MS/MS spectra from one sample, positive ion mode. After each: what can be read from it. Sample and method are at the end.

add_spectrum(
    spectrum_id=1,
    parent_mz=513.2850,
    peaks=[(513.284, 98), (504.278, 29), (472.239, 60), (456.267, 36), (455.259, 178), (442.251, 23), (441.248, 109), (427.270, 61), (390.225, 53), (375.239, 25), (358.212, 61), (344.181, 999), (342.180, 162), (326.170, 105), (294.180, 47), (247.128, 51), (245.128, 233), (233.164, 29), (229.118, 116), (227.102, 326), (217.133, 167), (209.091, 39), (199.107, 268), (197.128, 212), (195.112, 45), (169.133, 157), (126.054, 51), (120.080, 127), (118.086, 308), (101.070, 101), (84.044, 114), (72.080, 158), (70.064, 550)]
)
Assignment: Low-mass fragments fit 118.086 C5H12NO2+, 101.070 C4H9N2O+, 72.080 C4H10N+, 70.064 C4H8N+. Often a marker: 70.064 (proline immonium); isomers are possible. No confident formula. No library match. Observed at 6.3 min.

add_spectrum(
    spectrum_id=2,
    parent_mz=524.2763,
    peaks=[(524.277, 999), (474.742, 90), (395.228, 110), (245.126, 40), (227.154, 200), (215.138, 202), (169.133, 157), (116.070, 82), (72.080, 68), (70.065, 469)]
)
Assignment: Mass differences fit C5H7NO3 to 395.228. Low-mass fragments fit 116.070 C5H10NO2+, 72.080 C4H10N+, 70.065 C4H8N+. Often a marker: 70.065 (proline immonium); isomers are possible. No confident formula. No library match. Observed at 6.3 min.

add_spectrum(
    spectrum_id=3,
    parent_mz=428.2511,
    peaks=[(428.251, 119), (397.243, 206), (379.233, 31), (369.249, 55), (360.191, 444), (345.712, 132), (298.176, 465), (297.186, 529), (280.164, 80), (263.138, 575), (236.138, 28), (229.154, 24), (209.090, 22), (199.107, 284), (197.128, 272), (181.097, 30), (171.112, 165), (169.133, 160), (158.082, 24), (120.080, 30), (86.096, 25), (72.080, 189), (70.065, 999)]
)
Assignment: Low-mass fragments fit 72.080 C4H10N+, 70.065 C4H8N+. Often a marker: 70.065 (proline immonium); isomers are possible. No confident formula. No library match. Observed at 6.3 min.

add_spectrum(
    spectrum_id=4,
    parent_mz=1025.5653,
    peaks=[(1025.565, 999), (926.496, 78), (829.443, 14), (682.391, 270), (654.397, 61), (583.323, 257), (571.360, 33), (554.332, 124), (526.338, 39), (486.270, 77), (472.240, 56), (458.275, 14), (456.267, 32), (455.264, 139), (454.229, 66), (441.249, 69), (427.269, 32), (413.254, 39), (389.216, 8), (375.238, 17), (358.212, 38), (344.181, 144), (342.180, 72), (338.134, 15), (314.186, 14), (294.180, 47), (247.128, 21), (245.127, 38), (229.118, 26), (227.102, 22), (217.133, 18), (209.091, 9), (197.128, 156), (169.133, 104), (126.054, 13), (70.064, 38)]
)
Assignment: Best ion formula, uncertain: C50H77N10O13+. Confidence 0.52. Observed at 6.4 min.
Annotated peaks: 1025.565: C50H77N10O13+ (precursor) | 926.496: C45H68N9O12+ (loss of C5H9NO) | 217.133: C13H17N2O+ | 197.128: C10H17N2O2+ | 169.133: C9H17N2O+ | 126.054: C6H8NO2+ | 70.064: C4H8N+

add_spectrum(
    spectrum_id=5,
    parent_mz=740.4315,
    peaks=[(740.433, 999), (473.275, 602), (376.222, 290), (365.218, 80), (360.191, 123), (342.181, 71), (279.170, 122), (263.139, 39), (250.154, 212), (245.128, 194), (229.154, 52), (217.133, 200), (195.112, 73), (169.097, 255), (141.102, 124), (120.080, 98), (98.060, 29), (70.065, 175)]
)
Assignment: Best ion formula, uncertain: C38H58N7O8+. Confidence 0.51. Observed at 6.4 min.
Annotated peaks: 740.433: C38H58N7O8+ (precursor) | 279.170: C15H23N2O3+ | 250.154: C13H20N3O2+ | 245.128: C14H17N2O2+ | 229.154: C11H21N2O3+ | 217.133: C13H17N2O+ | 195.112: C10H15N2O2+ | 169.097: C8H13N2O2+ | 141.102: C7H13N2O+ | 120.080: C8H10N+ | 98.060: C5H8NO+ | 70.065: C4H8N+

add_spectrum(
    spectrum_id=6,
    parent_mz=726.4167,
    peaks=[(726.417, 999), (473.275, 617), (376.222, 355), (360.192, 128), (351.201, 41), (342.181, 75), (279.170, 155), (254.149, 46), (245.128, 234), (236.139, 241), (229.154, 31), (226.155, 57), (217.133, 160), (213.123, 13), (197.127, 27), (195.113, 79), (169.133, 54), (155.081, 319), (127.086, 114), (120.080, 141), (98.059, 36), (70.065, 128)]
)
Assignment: Ion C37H56N7O8+, likely [M+H]+ of C37H55N7O8; structure open. Confidence 0.83. Observed at 6.5 min.
Annotated peaks: 726.417: C37H56N7O8+ (precursor) | 279.170: C15H23N2O3+ | 254.149: C12H20N3O3+ | 245.128: C14H17N2O2+ | 236.139: C12H18N3O2+ | 229.154: C11H21N2O3+ | 226.155: C11H20N3O2+ | 217.133: C13H17N2O+ | 197.127: C10H17N2O2+ | 195.113: C10H15N2O2+ | 169.133: C9H17N2O+ | 155.081: C7H11N2O2+ | 127.086: C6H11N2O+ | 120.080: C8H10N+ | 98.059: C5H8NO+ | 70.065: C4H8N+

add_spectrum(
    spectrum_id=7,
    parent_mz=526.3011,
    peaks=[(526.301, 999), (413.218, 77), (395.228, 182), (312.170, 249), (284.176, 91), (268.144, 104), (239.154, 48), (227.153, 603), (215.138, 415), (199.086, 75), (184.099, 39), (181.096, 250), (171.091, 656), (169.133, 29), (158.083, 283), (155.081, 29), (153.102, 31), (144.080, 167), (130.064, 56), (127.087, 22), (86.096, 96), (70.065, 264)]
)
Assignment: Best ion formula, uncertain: C28H40N5O5+. Confidence 0.66. Observed at 6.5 min.
Annotated peaks: 526.301: C28H40N5O5+ (precursor) | 312.170: C18H22N3O2+ | 284.176: C17H22N3O+ | 268.144: C16H18N3O+ | 239.154: C16H19N2+ | 227.153: C15H19N2+ | 215.138: C10H19N2O3+ | 199.086: C12H11N2O+ | 181.096: C9H13N2O2+ | 171.091: C11H11N2+ | 169.133: C9H17N2O+ | 155.081: C7H11N2O2+ | 153.102: C8H13N2O+ | 144.080: C10H10N+ | 130.064: C9H8N+ | 86.096: C5H12N+ | 70.065: C4H8N+
Possible structures for C28H39N5O5 [M+H]+ (probability): CC(C)CC1NC(C(=O)NCC(=O)N2CCCC2C(=O)NC(C(=O)O)C(C)C)Cc2c[nH]c3cccc1c23 (in silico) 0.11 | other 0.89

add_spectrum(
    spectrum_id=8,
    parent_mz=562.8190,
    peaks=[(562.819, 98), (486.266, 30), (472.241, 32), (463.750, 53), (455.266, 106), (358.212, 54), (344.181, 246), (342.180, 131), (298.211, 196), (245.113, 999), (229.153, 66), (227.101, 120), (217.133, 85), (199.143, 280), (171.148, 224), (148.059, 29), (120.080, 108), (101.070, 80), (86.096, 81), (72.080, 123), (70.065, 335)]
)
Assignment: Low-mass fragments fit 101.070 C4H9N2O+, 86.096 C5H12N+, 72.080 C4H10N+, 70.065 C4H8N+. Often a marker: 70.065 (proline immonium); isomers are possible. No confident formula. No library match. Observed at 6.7 min.

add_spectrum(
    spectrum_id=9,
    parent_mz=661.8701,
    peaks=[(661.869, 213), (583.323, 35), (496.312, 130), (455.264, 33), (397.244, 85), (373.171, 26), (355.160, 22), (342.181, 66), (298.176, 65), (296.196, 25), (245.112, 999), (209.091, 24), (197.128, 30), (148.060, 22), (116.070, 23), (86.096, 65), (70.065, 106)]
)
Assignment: Low-mass fragments fit 86.096 C5H12N+, 70.065 C4H8N+. No confident formula. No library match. Observed at 6.9 min.

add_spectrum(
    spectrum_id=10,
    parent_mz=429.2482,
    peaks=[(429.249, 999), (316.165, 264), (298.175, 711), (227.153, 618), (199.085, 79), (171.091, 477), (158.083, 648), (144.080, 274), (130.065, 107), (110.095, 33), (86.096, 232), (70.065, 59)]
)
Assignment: Ion C23H33N4O4+, likely [M+H]+ of C23H32N4O4; structure open. Confidence 0.82. Observed at 6.9 min.
Annotated peaks: 429.249: C23H33N4O4+ (precursor) | 227.153: C15H19N2+ | 199.085: C12H11N2O+ | 171.091: C11H11N2+ | 144.080: C10H10N+ | 130.065: C9H8N+ | 110.095: C7H12N+ | 86.096: C5H12N+ | 70.065: C4H8N+

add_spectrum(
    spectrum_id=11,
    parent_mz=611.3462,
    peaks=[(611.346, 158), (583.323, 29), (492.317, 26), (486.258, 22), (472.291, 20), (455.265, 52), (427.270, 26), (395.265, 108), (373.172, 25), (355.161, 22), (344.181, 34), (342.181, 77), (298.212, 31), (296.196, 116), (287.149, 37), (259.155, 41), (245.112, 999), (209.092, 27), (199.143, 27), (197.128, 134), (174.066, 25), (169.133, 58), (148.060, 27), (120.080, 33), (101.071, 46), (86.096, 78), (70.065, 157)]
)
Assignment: Low-mass fragments fit 86.096 C5H12N+, 70.065 C4H8N+. Often a marker: 70.065 (proline immonium); isomers are possible. No confident formula. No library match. Observed at 6.9 min.

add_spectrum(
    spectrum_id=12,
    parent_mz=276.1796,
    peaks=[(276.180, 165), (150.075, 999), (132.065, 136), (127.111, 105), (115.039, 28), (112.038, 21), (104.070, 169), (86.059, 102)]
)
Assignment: Best ion formula, uncertain: C13H26NO5+. Confidence 0.82. Observed at 7.2 min.
Annotated peaks: 276.180: C13H26NO5+ (precursor) | 150.075: C5H12NO4+ | 132.065: C5H10NO3+ | 127.111: C8H15O+ | 104.070: C4H10NO2+ | 86.059: C4H8NO+

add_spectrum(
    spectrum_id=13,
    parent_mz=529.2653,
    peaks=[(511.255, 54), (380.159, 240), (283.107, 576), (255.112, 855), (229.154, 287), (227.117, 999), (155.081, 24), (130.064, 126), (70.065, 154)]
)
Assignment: Best ion formula, uncertain: C27H37N4O7+. Another ion of the same compound would help confirm this. Confidence 0.70. Observed at 7.2 min.
Annotated peaks: 511.255: C27H35N4O6+ (loss of H2O) | 283.107: C16H15N2O3+ | 255.112: C15H15N2O2+ | 229.154: C11H21N2O3+ | 227.117: C14H15N2O+ | 130.064: C9H8N+ | 70.065: C4H8N+

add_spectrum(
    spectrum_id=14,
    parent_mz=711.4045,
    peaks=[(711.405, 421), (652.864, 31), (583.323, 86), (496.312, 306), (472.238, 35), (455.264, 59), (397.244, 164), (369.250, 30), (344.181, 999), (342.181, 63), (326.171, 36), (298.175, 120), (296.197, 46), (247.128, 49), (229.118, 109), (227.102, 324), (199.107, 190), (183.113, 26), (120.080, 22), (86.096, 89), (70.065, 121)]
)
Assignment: Low-mass fragments fit 86.096 C5H12N+, 70.065 C4H8N+. No confident formula. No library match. Observed at 7.3 min.

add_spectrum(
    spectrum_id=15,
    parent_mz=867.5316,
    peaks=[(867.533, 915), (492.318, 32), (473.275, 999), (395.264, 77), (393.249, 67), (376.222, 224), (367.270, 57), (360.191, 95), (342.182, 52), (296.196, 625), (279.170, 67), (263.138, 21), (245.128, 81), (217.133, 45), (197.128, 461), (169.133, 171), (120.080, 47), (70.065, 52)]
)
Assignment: Best ion formula, uncertain: C45H71N8O9+. Confidence 0.66. Observed at 7.4 min.
Annotated peaks: 867.533: C45H71N8O9+ (precursor) | 217.133: C13H17N2O+ | 197.128: C10H17N2O2+ | 169.133: C9H17N2O+ | 120.080: C8H10N+ | 70.065: C4H8N+

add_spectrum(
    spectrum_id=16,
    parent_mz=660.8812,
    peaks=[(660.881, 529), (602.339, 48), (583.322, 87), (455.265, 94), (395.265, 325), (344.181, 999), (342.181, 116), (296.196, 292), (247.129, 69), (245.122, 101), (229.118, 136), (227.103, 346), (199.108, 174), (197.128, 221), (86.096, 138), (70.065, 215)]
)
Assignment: Low-mass fragments fit 86.096 C5H12N+, 70.065 C4H8N+. Often a marker: 70.065 (proline immonium); isomers are possible. No confident formula. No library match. Observed at 7.4 min.

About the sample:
Species: Burkholderia cenocepacia
MS platform: impact II
Medium: LB
Time: 48 h
Extract: C18 solid-phase extraction
Strain: K56-2
Dose: 30 uM
Title: Burkholderia trimethoprim SCFM2vsLB
MassIVE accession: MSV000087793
